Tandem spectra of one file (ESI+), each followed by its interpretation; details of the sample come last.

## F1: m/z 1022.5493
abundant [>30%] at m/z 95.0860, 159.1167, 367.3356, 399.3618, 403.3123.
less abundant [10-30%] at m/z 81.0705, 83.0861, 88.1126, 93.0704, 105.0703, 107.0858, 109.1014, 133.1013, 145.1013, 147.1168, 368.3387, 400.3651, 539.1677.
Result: Low-mass fragments fit 159.1167 C12H15+, 147.1168 C11H15+, 145.1013 C11H13+, 133.1013 C10H13+, 109.1014 C8H13+, 107.0858 C8H11+, 105.0703 C8H9+, 95.0860 C7H11+, 93.0704 C7H9+, 88.1126 C5H14N+, 83.0861 C6H11+, 81.0705 C6H9+. Retention time: 11.8 min.

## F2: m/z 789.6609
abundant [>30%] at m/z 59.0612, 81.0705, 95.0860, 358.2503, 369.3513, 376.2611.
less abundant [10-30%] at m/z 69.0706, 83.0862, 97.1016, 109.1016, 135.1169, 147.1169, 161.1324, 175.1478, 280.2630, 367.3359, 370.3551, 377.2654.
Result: Low-mass fragments fit 161.1324 C12H17+, 147.1169 C11H15+, 135.1169 C10H15+, 109.1016 C8H13+, 97.1016 C7H13+, 95.0860 C7H11+, 83.0862 C6H11+, 81.0705 C6H9+, 69.0706 C5H9+, 59.0612 C2H7N2+. Retention time: 11.8 min.

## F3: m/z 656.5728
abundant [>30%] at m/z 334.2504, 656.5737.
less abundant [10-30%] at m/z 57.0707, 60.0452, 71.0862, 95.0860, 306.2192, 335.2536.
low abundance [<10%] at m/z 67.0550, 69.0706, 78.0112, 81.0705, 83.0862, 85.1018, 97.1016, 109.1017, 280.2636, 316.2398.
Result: Low-mass fragments fit 109.1017 C8H13+, 97.1016 C7H13+, 95.0860 C7H11+, 85.1018 C6H13+, 83.0862 C6H11+, 81.0705 C6H9+, 71.0862 C5H11+, 69.0706 C5H9+, 60.0452 C2H6NO+, 57.0707 C4H9+. Tentative formulas, best first: C39H79NO4P+ (score 0.20, explains 95%). Retention time: 11.8 min.

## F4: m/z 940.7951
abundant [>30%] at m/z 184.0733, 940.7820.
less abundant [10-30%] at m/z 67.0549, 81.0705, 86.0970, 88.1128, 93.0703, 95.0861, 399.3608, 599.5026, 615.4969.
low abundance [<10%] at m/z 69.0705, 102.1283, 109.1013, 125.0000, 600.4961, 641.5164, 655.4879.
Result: Low-mass fragments fit 109.1013 C8H13+, 102.1283 C6H16N+, 95.0861 C7H11+, 93.0703 C7H9+, 88.1128 C5H14N+, 86.0970 C5H12N+, 81.0705 C6H9+, 69.0705 C5H9+, 67.0549 C5H7+. Retention time: 11.8 min.

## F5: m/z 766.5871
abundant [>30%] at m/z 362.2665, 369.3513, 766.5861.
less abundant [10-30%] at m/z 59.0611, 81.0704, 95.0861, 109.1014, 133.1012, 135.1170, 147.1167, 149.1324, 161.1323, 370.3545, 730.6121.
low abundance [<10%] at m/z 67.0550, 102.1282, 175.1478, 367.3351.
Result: Losses from the precursor: HCl to 730.6121. Low-mass fragments fit 161.1323 C12H17+, 149.1324 C11H17+, 147.1167 C11H15+, 135.1170 C10H15+, 133.1012 C10H13+, 109.1014 C8H13+, 102.1282 C6H16N+, 95.0861 C7H11+, 81.0704 C6H9+, 67.0550 C5H7+, 59.0611 C2H7N2+. Retention time: 11.8 min.

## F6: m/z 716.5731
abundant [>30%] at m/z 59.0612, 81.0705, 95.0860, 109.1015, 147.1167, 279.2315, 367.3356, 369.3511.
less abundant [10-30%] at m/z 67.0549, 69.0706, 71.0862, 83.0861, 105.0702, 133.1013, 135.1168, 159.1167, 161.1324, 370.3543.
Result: Low-mass fragments fit 161.1324 C12H17+, 159.1167 C12H15+, 147.1167 C11H15+, 135.1168 C10H15+, 133.1013 C10H13+, 109.1015 C8H13+, 105.0702 C8H9+, 95.0860 C7H11+, 83.0861 C6H11+, 81.0705 C6H9+, 71.0862 C5H11+, 69.0706 C5H9+, 67.0549 C5H7+, 59.0612 C2H7N2+. Retention time: 11.8 min.

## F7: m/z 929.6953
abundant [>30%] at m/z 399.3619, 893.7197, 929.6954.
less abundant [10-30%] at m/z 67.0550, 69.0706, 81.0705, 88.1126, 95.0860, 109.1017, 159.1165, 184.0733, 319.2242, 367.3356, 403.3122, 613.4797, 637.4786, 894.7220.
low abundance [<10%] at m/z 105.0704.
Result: Losses from the precursor: HCl to 893.7197. Low-mass fragments fit 109.1017 C8H13+, 105.0704 C8H9+, 95.0860 C7H11+, 88.1126 C5H14N+, 81.0705 C6H9+, 69.0706 C5H9+, 67.0550 C5H7+. Retention time: 11.8 min.

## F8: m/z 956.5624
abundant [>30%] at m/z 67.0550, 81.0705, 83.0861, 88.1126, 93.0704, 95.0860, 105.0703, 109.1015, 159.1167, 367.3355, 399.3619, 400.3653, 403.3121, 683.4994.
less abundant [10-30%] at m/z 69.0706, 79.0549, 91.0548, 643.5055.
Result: Low-mass fragments fit 159.1167 C12H15+, 109.1015 C8H13+, 105.0703 C8H9+, 95.0860 C7H11+, 93.0704 C7H9+, 91.0548 C7H7+, 88.1126 C5H14N+, 83.0861 C6H11+, 81.0705 C6H9+, 79.0549 C6H7+, 69.0706 C5H9+, 67.0550 C5H7+. Retention time: 11.8 min.

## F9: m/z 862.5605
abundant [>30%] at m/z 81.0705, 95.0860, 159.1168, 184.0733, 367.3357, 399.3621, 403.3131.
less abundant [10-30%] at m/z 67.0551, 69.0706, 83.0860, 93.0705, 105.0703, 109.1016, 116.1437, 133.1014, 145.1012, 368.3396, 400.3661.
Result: Low-mass fragments fit 159.1168 C12H15+, 145.1012 C11H13+, 133.1014 C10H13+, 116.1437 C7H18N+, 109.1016 C8H13+, 105.0703 C8H9+, 95.0860 C7H11+, 93.0705 C7H9+, 83.0860 C6H11+, 81.0705 C6H9+, 69.0706 C5H9+, 67.0551 C5H7+. Retention time: 11.8 min.

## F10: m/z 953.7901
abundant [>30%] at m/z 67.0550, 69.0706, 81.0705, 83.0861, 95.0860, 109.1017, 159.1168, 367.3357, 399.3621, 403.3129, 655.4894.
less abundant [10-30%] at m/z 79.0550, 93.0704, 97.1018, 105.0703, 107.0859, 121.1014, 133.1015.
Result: Tentative composition C59H105N2O7+. This ion alone may not settle the call. Retention time: 11.8 min.
Peak assignments: 403.3129 C28H39N2+; 367.3357 C27H43+; 159.1168 C12H15+; 133.1015 C10H13+; 121.1014 C9H13+; 109.1017 C8H13+; 107.0859 C8H11+; 105.0703 C8H9+; 97.1018 C7H13+; 95.0860 C7H11+; 93.0704 C7H9+; 83.0861 C6H11+; 81.0705 C6H9+; 79.0550 C6H7+; 69.0706 C5H9+; 67.0550 C5H7+

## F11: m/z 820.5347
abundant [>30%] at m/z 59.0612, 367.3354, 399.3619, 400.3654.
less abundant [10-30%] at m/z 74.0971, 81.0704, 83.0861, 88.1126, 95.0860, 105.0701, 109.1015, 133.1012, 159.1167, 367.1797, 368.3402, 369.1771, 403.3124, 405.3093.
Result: Low-mass fragments fit 159.1167 C12H15+, 133.1012 C10H13+, 109.1015 C8H13+, 105.0701 C8H9+, 95.0860 C7H11+, 88.1126 C5H14N+, 83.0861 C6H11+, 81.0704 C6H9+, 74.0971 C4H12N+, 59.0612 C2H7N2+. Retention time: 11.8 min.

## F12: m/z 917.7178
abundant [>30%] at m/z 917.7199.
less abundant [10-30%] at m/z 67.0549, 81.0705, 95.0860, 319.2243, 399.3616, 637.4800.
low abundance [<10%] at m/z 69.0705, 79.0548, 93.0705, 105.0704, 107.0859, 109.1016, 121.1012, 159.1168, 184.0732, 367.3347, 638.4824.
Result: Low-mass fragments fit 159.1168 C12H15+, 121.1012 C9H13+, 109.1016 C8H13+, 107.0859 C8H11+, 105.0704 C8H9+, 95.0860 C7H11+, 93.0705 C7H9+, 81.0705 C6H9+, 79.0548 C6H7+, 69.0705 C5H9+, 67.0549 C5H7+. Retention time: 11.8 min.

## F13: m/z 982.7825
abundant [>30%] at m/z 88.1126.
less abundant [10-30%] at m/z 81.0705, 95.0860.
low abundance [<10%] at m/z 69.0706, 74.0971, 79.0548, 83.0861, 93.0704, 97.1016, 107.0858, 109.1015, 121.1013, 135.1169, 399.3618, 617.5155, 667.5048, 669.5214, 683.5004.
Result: Low-mass fragments fit 121.1013 C9H13+, 109.1015 C8H13+, 95.0860 C7H11+, 93.0704 C7H9+, 88.1126 C5H14N+, 83.0861 C6H11+, 81.0705 C6H9+, 79.0548 C6H7+, 69.0706 C5H9+. Retention time: 11.8 min.

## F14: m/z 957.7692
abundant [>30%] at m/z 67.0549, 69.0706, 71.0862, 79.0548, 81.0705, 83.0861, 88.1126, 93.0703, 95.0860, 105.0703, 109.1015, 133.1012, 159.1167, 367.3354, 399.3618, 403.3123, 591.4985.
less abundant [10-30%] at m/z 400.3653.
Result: Tentative composition C57H106NaO9+. Retention time: 11.8 min.
Peak assignments: 159.1167 C12H15+; 133.1012 C10H13+; 109.1015 C8H13+; 105.0703 C8H9+; 95.0860 C7H11+; 93.0703 C7H9+; 83.0861 C6H11+; 81.0705 C6H9+; 79.0548 C6H7+; 71.0862 C5H11+; 69.0706 C5H9+; 67.0549 C5H7+

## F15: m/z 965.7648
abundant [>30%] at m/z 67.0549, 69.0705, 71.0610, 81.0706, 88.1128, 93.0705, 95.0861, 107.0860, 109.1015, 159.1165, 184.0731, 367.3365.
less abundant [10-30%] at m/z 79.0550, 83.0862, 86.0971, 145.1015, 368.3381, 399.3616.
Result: Low-mass fragments fit 145.1015 C11H13+, 109.1015 C8H13+, 107.0860 C8H11+, 95.0861 C7H11+, 93.0705 C7H9+, 88.1128 C5H14N+, 86.0971 C5H12N+, 83.0862 C6H11+, 81.0706 C6H9+, 79.0550 C6H7+, 71.0610 C3H7N2+, 69.0705 C5H9+, 67.0549 C5H7+. Retention time: 11.8 min.

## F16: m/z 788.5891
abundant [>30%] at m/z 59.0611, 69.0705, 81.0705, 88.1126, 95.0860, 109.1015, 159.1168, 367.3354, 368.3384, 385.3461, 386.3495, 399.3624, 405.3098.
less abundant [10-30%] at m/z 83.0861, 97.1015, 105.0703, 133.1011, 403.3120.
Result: Low-mass fragments fit 159.1168 C12H15+, 133.1011 C10H13+, 109.1015 C8H13+, 105.0703 C8H9+, 97.1015 C7H13+, 95.0860 C7H11+, 88.1126 C5H14N+, 83.0861 C6H11+, 81.0705 C6H9+, 69.0705 C5H9+, 59.0611 C2H7N2+. Retention time: 11.8 min.

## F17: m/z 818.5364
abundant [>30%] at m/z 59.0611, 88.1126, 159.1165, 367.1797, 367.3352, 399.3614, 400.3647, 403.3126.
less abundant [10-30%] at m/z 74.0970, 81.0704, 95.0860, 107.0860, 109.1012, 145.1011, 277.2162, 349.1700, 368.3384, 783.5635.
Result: Low-mass fragments fit 145.1011 C11H13+, 109.1012 C8H13+, 107.0860 C8H11+, 95.0860 C7H11+, 88.1126 C5H14N+, 81.0704 C6H9+, 74.0970 C4H12N+, 59.0611 C2H7N2+. Retention time: 11.8 min.

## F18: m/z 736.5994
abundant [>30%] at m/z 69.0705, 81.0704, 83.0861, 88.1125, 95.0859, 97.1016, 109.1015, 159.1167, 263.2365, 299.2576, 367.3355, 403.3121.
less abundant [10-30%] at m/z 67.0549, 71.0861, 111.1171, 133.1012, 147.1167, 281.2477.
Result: Low-mass fragments fit 159.1167 C12H15+, 147.1167 C11H15+, 133.1012 C10H13+, 111.1171 C8H15+, 109.1015 C8H13+, 97.1016 C7H13+, 95.0859 C7H11+, 88.1125 C5H14N+, 83.0861 C6H11+, 81.0704 C6H9+, 71.0861 C5H11+, 69.0705 C5H9+, 67.0549 C5H7+. Retention time: 11.8 min.

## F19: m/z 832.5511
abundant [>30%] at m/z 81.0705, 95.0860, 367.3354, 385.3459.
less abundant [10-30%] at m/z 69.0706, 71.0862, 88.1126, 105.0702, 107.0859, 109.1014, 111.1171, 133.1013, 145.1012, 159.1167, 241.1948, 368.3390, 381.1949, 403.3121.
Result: Low-mass fragments fit 159.1167 C12H15+, 145.1012 C11H13+, 133.1013 C10H13+, 111.1171 C8H15+, 109.1014 C8H13+, 107.0859 C8H11+, 105.0702 C8H9+, 95.0860 C7H11+, 88.1126 C5H14N+, 81.0705 C6H9+, 71.0862 C5H11+, 69.0706 C5H9+. Retention time: 11.9 min.

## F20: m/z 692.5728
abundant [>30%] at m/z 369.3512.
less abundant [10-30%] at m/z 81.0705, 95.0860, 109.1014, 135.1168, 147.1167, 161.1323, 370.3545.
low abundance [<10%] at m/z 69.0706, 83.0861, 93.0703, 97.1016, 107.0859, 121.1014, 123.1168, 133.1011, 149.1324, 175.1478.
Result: Low-mass fragments fit 161.1323 C12H17+, 149.1324 C11H17+, 147.1167 C11H15+, 135.1168 C10H15+, 133.1011 C10H13+, 123.1168 C9H15+, 121.1014 C9H13+, 109.1014 C8H13+, 107.0859 C8H11+, 97.1016 C7H13+, 95.0860 C7H11+, 93.0703 C7H9+, 83.0861 C6H11+, 81.0705 C6H9+, 69.0706 C5H9+. Retention time: 11.9 min.

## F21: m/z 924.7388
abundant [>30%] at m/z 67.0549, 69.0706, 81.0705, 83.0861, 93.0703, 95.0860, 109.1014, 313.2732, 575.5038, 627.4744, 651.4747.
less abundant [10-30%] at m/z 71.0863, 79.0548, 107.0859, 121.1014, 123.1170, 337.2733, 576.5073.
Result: Tentative composition C56H100NaO8+. Retention time: 11.9 min.

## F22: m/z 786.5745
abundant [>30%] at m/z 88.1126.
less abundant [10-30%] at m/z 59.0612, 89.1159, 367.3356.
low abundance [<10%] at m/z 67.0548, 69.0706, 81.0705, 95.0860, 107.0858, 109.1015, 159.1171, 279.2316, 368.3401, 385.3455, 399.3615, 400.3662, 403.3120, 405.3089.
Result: Low-mass fragments fit 95.0860 C7H11+, 88.1126 C5H14N+, 59.0612 C2H7N2+. Retention time: 11.9 min.

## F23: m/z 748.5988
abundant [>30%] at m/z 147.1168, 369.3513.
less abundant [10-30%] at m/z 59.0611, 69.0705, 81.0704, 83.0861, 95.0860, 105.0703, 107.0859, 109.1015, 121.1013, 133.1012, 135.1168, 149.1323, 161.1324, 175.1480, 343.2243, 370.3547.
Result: Low-mass fragments fit 161.1324 C12H17+, 149.1323 C11H17+, 147.1168 C11H15+, 135.1168 C10H15+, 133.1012 C10H13+, 121.1013 C9H13+, 109.1015 C8H13+, 107.0859 C8H11+, 105.0703 C8H9+, 95.0860 C7H11+, 83.0861 C6H11+, 81.0704 C6H9+, 69.0705 C5H9+, 59.0611 C2H7N2+. Retention time: 11.9 min.

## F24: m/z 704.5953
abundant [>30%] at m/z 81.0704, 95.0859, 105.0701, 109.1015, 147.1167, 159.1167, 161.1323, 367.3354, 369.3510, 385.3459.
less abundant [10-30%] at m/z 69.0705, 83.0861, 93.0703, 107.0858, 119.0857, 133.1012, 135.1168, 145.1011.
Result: Tentative composition C45H79NNaO3+. This ion alone may not settle the call. Retention time: 11.9 min.
Peak assignments: 161.1323 C12H17+; 159.1167 C12H15+; 147.1167 C11H15+; 145.1011 C11H13+; 135.1168 C10H15+; 133.1012 C10H13+; 119.0857 C9H11+; 109.1015 C8H13+; 107.0858 C8H11+; 105.0701 C8H9+; 95.0859 C7H11+; 93.0703 C7H9+; 83.0861 C6H11+; 81.0704 C6H9+; 69.0705 C5H9+

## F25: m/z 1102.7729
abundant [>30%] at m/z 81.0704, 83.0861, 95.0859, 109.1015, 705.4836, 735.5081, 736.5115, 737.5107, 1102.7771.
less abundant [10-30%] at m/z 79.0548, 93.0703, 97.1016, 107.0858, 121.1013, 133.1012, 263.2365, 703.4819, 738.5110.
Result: Low-mass fragments fit 133.1012 C10H13+, 121.1013 C9H13+, 109.1015 C8H13+, 107.0858 C8H11+, 97.1016 C7H13+, 95.0859 C7H11+, 93.0703 C7H9+, 83.0861 C6H11+, 81.0704 C6H9+, 79.0548 C6H7+. Retention time: 11.9 min.

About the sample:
Organism or sample type: Homo sapiens
Run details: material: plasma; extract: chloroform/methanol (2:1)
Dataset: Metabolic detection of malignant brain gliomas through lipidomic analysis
